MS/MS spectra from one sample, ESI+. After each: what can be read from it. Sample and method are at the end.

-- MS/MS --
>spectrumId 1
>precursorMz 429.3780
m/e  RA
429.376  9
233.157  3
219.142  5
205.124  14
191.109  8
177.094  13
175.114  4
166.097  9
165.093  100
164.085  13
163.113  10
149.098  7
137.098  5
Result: Ion C29H49O2+, likely [M+H]+ of C29H48O2; structure open. Likely class: Prenol lipids. Elutes at 11.2 min.
Chance of each structure for C29H48O2 [M+H]+: C=C(C)CCCC(C)CCCC(C)CCCC1(C)CCc2c(C)c(O)c(C)c(C)c2O1, p=0.30 | C=C(C)C(CCC(C)CCCC(C)C)CCC1(C)CCc2c(C)c(O)c(C)c(C)c2O1, p=0.03 | not listed, p=0.67
Annotated peaks: 429.376: C29H49O2+ (precursor) | 219.142: C14H19O2+ | 205.124: C13H17O2+ | 191.109: C12H15O2+ | 177.094: C11H13O2+ | 165.093: C10H13O2+ | 163.113: C11H15O+ | 149.098: C10H13O+ | 137.098: C9H13O+

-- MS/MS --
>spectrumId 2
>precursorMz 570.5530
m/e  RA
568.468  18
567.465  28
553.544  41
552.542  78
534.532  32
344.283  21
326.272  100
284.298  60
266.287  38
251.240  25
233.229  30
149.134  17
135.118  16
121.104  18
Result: Ion formula C35H72NO4+; adduct and structure open. Likely class: Sphingolipids. This scan alone may not settle the call. Elutes at 11.2 min.
Annotated peaks: 552.542: C35H70NO3+ (loss of H2O) | 534.532: C35H68NO2+ (loss of 2 H2O) | 344.283: C19H38NO4+ | 284.298: C18H38NO+ | 266.287: C18H36N+ | 251.240: C17H31O+ | 233.229: C17H29+ | 149.134: C11H17+ | 135.118: C10H15+

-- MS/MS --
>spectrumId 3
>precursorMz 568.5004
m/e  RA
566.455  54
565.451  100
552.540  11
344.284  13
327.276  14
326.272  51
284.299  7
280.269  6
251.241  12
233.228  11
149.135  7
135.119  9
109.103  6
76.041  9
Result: Ion formula C34H66NO5+; adduct and structure open. Much of the strong signal is not assigned to this ion. Elutes at 11.3 min.

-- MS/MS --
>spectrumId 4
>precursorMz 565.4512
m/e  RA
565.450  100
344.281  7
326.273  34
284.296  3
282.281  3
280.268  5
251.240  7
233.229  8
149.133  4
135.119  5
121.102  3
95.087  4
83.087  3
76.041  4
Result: Small ions: 135.119 C10H15+, 95.087 C7H11+, 83.087 C6H11+, 76.041 C2H6NO2+. Formula: undetermined. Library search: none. Elutes at 11.3 min.

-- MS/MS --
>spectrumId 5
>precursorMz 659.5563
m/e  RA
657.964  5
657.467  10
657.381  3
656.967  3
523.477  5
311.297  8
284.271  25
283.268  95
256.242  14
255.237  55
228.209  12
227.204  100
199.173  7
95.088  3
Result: [M+H]+ of C38H74O8; probably CCCCCCCCCCCCCCCC(=O)OCCOCCOCCOCCOCCOC(=O)CCCCCCCCCCC or a near isomer. Much of the strong signal is not assigned to this ion. Elutes at 11.7 min.

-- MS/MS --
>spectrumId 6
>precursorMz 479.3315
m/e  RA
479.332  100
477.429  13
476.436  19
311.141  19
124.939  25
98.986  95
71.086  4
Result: Tentative formulas, best first: C28H48O4P+ 0.47. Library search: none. Elutes at 11.7 min.

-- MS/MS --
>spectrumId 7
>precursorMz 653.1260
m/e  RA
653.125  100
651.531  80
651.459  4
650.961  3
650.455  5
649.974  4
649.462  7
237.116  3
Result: Reads as inorganic or metal-containing ion. Elutes at 12.4 min.

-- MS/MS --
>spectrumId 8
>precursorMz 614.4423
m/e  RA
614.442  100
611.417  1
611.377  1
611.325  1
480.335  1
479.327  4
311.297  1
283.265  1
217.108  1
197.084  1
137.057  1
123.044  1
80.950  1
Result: Tentative formulas, best first: C37H60NO6+ 0.17. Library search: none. Elutes at 13.1 min.

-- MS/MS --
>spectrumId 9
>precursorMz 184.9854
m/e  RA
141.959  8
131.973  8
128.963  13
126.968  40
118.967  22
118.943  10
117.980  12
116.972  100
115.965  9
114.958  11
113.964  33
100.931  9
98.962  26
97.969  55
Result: Reads as inorganic or metal-containing ion. Elutes at 13.3 min.

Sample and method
Organism: Homo sapiens
Instrument: maXis
Study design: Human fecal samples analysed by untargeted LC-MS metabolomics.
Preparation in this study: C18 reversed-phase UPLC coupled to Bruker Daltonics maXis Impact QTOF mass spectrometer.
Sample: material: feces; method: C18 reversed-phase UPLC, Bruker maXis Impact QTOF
Title: ONR - Human- QTOF
MassIVE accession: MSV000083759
